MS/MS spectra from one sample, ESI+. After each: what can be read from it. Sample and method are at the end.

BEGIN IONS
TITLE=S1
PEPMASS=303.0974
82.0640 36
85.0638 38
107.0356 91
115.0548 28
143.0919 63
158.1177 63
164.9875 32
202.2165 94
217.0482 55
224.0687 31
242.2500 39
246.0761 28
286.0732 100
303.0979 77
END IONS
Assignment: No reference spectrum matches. No formula scored well. By mass alone: 115.0548 C9H7+. Retention 446 s.

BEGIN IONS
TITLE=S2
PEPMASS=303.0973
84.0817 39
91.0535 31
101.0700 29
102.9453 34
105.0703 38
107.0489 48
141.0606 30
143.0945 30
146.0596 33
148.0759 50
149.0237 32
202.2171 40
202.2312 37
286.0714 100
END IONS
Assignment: Ion formula probably C15H15N2O5+. Retention 444 s.

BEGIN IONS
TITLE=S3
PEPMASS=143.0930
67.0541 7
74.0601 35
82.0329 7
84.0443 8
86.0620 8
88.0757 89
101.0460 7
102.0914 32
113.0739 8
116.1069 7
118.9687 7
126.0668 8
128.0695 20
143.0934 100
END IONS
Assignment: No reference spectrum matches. No formula scored well. By mass alone: 102.0914 C5H12NO+, 88.0757 C4H10NO+, 84.0443 C4H6NO+, 74.0601 C3H8NO+, 67.0541 C5H7+. Retention 445 s.

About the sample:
Organism: Talaromyces amestolkiae
MS platform: impact II
Preparation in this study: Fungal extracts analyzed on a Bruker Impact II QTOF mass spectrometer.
Study design: A set of extracts from Amazonian fungal strains (endophytes, soil and sediment fungi) analyzed by LC-MS on an Impact II instrument. Runs are different species, with no treatment groups.
Material: fungal extract
Data set: Set of Amazonian fungal strains part 3
Repository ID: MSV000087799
